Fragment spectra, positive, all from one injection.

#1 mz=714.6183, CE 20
88.935; 8247 / 98.042; 9590 / 117.091; 8062 = C6H13O2+ / 133.086; 10000
175.132; 8335 / 255.233; 8809 = C16H31O2+
-> Best ion formula, uncertain: C47H81NNaO2+. This ion alone may not settle the call. Eluted at 109 s.

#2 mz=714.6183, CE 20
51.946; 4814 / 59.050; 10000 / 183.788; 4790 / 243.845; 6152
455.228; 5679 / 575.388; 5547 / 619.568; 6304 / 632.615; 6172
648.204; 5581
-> Best ion formula, uncertain: C47H81NNaO2+. This ion alone may not settle the call. Some main peaks are unassigned, so the spectrum may be mixed. Eluted at 115 s.

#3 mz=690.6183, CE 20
57.035; 2158 = C3H5O+ / 59.050; 2462 = C3H7O+ / 87.045; 2285 = C4H7O2+ / 89.060; 4426
103.886; 1903 / 115.076; 3198 = C6H11O2+ / 133.086; 7344 / 151.047; 2117
171.138; 5132 = C10H19O2+ / 177.113; 3271 / 193.841; 1958 / 216.917; 2062
259.169; 10000 = C17H23O2+
-> Best ion formula, uncertain: C47H80NO2+. Eluted at 116 s.
Chance of each structure for C47H76O2 [M+NH4]+: CCC=CCC=CCC=CCC=CCCCCCC(=O)OC1CCC2(C)C(=CCC3C2CCC2(C)C(C(C)CCC(C)C(C)C)CCC32)C1 30%; SE 29:1/18:4, CCC=CCC=CCC=CCC=CCCCCC(=O)OC1CCC2(C)C(=CCC3C2CCC2(C)C(C(C)CCC(CC)C(C)C)CCC32)C1 11%; other 59%

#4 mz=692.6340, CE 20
59.050; 5397 = C3H7O+ / 73.029; 10000 = C3H5O2+ / 89.060; 6681 / 96.089; 3716
133.086; 9345 / 205.107; 4957 / 277.215; 5063 = C18H29O2+ / 336.909; 3829
-> C47H82NO2+; most likely C47H78O2 as [M+NH4]+. No structure assigned. Eluted at 114 s.

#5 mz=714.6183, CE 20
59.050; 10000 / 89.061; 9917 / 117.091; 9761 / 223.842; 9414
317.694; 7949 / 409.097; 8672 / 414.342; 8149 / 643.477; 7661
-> Best ion formula, uncertain: C47H81NNaO2+. This ion alone may not settle the call. Some main peaks are unassigned, so the spectrum may be mixed. Eluted at 111 s.

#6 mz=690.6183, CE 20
87.045; 2097 = C4H7O2+ / 89.060; 6299 / 117.092; 2451 = C6H13O2+ / 133.086; 10000
171.138; 2462 = C10H19O2+ / 177.112; 3342 / 259.168; 6221 = C17H23O2+ / 317.303; 2124
389.376; 2473 = C27H49O+
-> Best ion formula, uncertain: C47H80NO2+. Eluted at 114 s.
Chance of each structure for C47H76O2 [M+NH4]+: CCC=CCC=CCC=CCC=CCCCCCC(=O)OC1CCC2(C)C(=CCC3C2CCC2(C)C(C(C)CCC(C)C(C)C)CCC32)C1 30%; SE 29:1/18:4, CCC=CCC=CCC=CCC=CCCCCC(=O)OC1CCC2(C)C(=CCC3C2CCC2(C)C(C(C)CCC(CC)C(C)C)CCC32)C1 11%; other 59%

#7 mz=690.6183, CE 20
59.050; 4902 = C3H7O+ / 89.060; 6719 / 117.092; 3914 = C6H13O2+ / 129.953; 2627
133.086; 10000 / 137.116; 2539 / 171.137; 5635 = C10H19O2+ / 255.232; 5034 = C16H31O2+
259.169; 5508 = C17H23O2+ / 306.893; 3022 / 622.853; 3140
-> Best ion formula, uncertain: C47H80NO2+. Eluted at 110 s.
Chance of each structure for C47H76O2 [M+NH4]+: CCC=CCC=CCC=CCC=CCCCCCC(=O)OC1CCC2(C)C(=CCC3C2CCC2(C)C(C(C)CCC(C)C(C)C)CCC32)C1 30%; SE 29:1/18:4, CCC=CCC=CCC=CCC=CCCCCC(=O)OC1CCC2(C)C(=CCC3C2CCC2(C)C(C(C)CCC(CC)C(C)C)CCC32)C1 11%; other 59%

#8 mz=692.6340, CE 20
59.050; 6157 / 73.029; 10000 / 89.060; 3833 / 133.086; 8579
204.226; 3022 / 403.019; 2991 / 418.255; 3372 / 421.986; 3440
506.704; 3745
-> Best ion formula, uncertain: C47H82NO2+. Some main peaks are unassigned, so the spectrum may be mixed. Eluted at 112 s.

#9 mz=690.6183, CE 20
59.050; 4280 = C3H7O+ / 87.998; 2876 / 89.060; 9614 / 94.928; 2876
133.086; 10000 / 171.138; 7471 = C10H19O2+ / 177.112; 5615 / 259.170; 7388 = C17H23O2+
390.659; 3291 / 394.914; 3296
-> Best ion formula, uncertain: C47H80NO2+. A better scan would help confirm this. Eluted at 112 s.
Chance of each structure for C47H76O2 [M+NH4]+: CCC=CCC=CCC=CCC=CCCCCCC(=O)OC1CCC2(C)C(=CCC3C2CCC2(C)C(C(C)CCC(C)C(C)C)CCC32)C1 23%; SE 29:1/18:4, CCC=CCC=CCC=CCC=CCCCCC(=O)OC1CCC2(C)C(=CCC3C2CCC2(C)C(C(C)CCC(CC)C(C)C)CCC32)C1 8%; other 69%

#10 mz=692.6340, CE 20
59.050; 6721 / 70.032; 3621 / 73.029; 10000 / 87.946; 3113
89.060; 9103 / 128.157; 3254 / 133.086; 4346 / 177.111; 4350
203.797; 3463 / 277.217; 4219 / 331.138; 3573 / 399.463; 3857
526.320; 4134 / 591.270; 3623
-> Best ion formula, uncertain: C47H82NO2+. A better scan would help confirm this. Eluted at 118 s.

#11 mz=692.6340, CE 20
59.050; 6035 = C3H7O+ / 73.029; 10000 = C3H5O2+ / 87.045; 4573 = C4H7O2+ / 89.060; 8945
104.041; 4312 / 133.085; 5210 / 177.112; 6382 / 277.216; 7725 = C18H29O2+
354.274; 4558 / 383.184; 4407 / 389.439; 4380 / 390.889; 4541
-> Best ion formula, uncertain: C47H82NO2+. Eluted at 110 s.

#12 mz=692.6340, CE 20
51.053; 3892 / 59.050; 7627 = C3H7O+ / 73.029; 10000 = C3H5O2+ / 87.045; 4426 = C4H7O2+
89.061; 7041 / 97.895; 4280 / 117.091; 4441 = C6H13O2+ / 133.086; 5859
165.091; 4922 = C10H13O2+ / 220.101; 3740 / 227.198; 4888 / 247.731; 3826
249.131; 3994 / 277.217; 7876 = C18H29O2+ / 354.243; 3960 = C23H32NO2+ / 610.683; 4363
-> Best ion formula, uncertain: C47H82NO2+. A better scan would help confirm this. Eluted at 108 s.

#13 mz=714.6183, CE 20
54.933; 5273 / 59.050; 10000 = C3H7O+ / 101.061; 7749 = C5H9O2+ / 141.113; 5767
515.536; 6401 / 527.435; 5327
-> Best ion formula, uncertain: C47H81NNaO2+. This ion alone may not settle the call. Eluted at 113 s.

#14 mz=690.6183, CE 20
59.050; 4917 = C3H7O+ / 89.060; 9604 / 133.086; 10000 / 134.090; 3806
171.138; 5376 = C10H19O2+ / 255.232; 7261 = C16H31O2+ / 256.236; 4299 / 259.168; 6191 = C17H23O2+
378.888; 3105 / 440.364; 3057 / 543.303; 3286 / 598.936; 2976
-> Best ion formula, uncertain: C47H80NO2+. A better scan would help confirm this. Eluted at 109 s.
Chance of each structure for C47H76O2 [M+NH4]+: CCC=CCC=CCC=CCC=CCCCCCC(=O)OC1CCC2(C)C(=CCC3C2CCC2(C)C(C(C)CCC(C)C(C)C)CCC32)C1 23%; SE 29:1/18:4, CCC=CCC=CCC=CCC=CCCCCC(=O)OC1CCC2(C)C(=CCC3C2CCC2(C)C(C(C)CCC(CC)C(C)C)CCC32)C1 8%; other 69%

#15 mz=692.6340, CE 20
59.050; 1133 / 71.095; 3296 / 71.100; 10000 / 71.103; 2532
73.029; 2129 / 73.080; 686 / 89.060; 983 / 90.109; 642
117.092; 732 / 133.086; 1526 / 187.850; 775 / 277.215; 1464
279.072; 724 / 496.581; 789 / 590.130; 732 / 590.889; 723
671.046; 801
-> Best ion formula, uncertain: C47H82NO2+. A better scan would help confirm this. Some main peaks are unassigned, so the spectrum may be mixed. Eluted at 116 s.

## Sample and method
Sample origin: Homo sapiens
MS platform: Thermo Q Exactive Plus Orbitrap
Material: adipose tissue
Clinical group: lean
Sample metadata: depot location: Visceral
Project: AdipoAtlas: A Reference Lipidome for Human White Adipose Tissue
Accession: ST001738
